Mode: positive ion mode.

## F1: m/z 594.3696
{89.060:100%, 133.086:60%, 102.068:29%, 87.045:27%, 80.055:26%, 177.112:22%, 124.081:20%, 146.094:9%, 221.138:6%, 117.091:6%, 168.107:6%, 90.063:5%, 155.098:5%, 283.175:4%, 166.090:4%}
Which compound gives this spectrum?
Ion formula probably C25H56NO14+. Retention 4.1 min.
Chance of each structure for C25H52O14 [M+NH4]+: OCCOCCOCCOCCOCCOCCOCOCCOCCOCCOCCOCCOCCO (in silico), p=0.11 | not listed, p=0.89
Peaks: 87.045: C4H7O2+ | 89.060: C4H9O2+ | 117.091: C6H13O2+ | 177.112: C8H17O4+ | 221.138: C10H21O5+ | 283.175: C12H27O7+

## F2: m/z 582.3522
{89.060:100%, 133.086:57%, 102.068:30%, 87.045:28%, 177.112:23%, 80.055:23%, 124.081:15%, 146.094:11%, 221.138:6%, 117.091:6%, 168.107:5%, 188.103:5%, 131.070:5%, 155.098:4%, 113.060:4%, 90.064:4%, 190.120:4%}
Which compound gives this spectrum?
Small ions: 89.060 C4H9O2+, 87.045 C4H7O2+. Retention 4.1 min.

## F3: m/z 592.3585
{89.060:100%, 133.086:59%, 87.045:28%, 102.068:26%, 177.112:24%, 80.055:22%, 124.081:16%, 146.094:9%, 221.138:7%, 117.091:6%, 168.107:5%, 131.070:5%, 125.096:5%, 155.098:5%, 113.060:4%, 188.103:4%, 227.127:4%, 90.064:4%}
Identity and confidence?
Small ions: 117.091 C6H13O2+, 89.060 C4H9O2+, 87.045 C4H7O2+. Retention 4.1 min.

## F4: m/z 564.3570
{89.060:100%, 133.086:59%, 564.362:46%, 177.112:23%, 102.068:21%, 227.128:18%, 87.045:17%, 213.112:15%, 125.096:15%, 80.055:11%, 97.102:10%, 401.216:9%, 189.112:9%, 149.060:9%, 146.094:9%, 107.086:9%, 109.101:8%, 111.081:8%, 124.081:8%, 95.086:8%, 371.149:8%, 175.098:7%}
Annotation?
Likely dodecaethylene glycol, OCCOCCOCCOCCOCCOCCOCCOCCOCCOCCOCCOCCO (C24H50O13, [M+NH4]+). Class: Organooxygen compounds. Retention 4.3 min.
Chance of each structure for C24H50O13 [M+NH4]+: dodecaethylene glycol, OCCOCCOCCOCCOCCOCCOCCOCCOCCOCCOCCOCCO, p=0.82 | not listed, p=0.18
Peaks: 87.045: C4H7O2+ | 89.060: C4H9O2+ from *CCOCCO | 95.086: C7H11+ | 97.102: C7H13+ | 107.086: C8H11+ | 109.101: C8H13+ | 111.081: C7H11O+ | 125.096: C8H13O+ | 149.060: C9H9O2+ | 175.098: C8H15O4+ | 177.112: C8H17O4+ from *CCOCCOCCOCCO | 189.112: C9H17O4+ | 213.112: C11H17O4+ | 227.128: C12H19O4+ | 564.362: C24H54NO13+ precursor

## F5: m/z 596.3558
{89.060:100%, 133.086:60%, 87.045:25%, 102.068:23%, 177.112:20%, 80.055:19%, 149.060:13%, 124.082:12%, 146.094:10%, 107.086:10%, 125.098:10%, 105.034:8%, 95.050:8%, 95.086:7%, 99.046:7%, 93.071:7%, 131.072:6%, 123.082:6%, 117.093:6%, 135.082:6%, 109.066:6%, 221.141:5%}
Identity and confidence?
Small ions: 107.086 C8H11+, 95.086 C7H11+, 95.050 C6H7O+, 89.060 C4H9O2+, 87.045 C4H7O2+. Retention 4.3 min.

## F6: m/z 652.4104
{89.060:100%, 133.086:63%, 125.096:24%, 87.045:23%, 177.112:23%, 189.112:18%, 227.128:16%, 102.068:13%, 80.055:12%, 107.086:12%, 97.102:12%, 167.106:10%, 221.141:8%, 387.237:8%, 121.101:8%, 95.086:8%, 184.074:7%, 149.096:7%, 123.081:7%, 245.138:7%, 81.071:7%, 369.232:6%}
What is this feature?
Likely HO-PEG14-OH, OCCOCCOCCOCCOCCOCCOCCOCCOCCOCCOCCOCCOCCOCCO (C28H58O15, [M+NH4]+). Class: Organooxygen compounds. Retention 4.4 min.
Chance of each structure for C28H58O15 [M+NH4]+: HO-PEG14-OH, OCCOCCOCCOCCOCCOCCOCCOCCOCCOCCOCCOCCOCCOCCO, p=0.83 | not listed, p=0.17
Peaks: 87.045: C4H7O2+ | 89.060: C4H9O2+ from *CCOCCO | 95.086: C7H11+ | 97.102: C7H13+ | 107.086: C8H11+ | 121.101: C9H13+ | 123.081: C8H11O+ | 125.096: C8H13O+ | 149.096: C10H13O+ | 167.106: C10H15O2+ | 177.112: C8H17O4+ from *CCOCCOCCOCCO | 189.112: C9H17O4+ | 227.128: C12H19O4+ | 245.138: C12H21O5+

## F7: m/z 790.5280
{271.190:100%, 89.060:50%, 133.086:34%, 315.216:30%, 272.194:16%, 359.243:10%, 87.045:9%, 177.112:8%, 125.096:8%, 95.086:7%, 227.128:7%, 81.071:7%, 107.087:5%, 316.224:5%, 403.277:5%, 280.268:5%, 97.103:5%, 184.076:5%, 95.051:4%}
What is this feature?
Small ions: 95.086 C7H11+, 89.060 C4H9O2+, 87.045 C4H7O2+. Retention 4.5 min.

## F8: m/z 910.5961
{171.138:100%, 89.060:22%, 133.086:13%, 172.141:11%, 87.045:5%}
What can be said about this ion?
Ion formula probably C42H88NO19+. Retention 4.7 min.
Chance of each structure for C42H84O19 [M+NH4]+: CCCCCCCC(=O)OCCOCCOCCOCCOCCOCCOCCOCCOCCOCCOCCOCCOCCOCCOCCOCCOCCO, p=0.24 | CCCCC(CC)C(=O)OCCOCCOCCOCCOCCOCCOCCOCCOCCOCCOCCOCCOCCOCCOCCOCCOCCO (in silico), p=0.04 | not listed, p=0.72
Peaks: 87.045: C4H7O2+ | 89.060: C4H9O2+ | 171.138: C10H19O2+

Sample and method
Listed for the study as a whole: Homo sapiens, environmental samples
Acquired on: Orbitrap (Q-Exactive)
Study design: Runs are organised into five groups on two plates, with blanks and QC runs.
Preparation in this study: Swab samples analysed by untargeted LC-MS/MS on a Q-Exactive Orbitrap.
This injection: material: swab
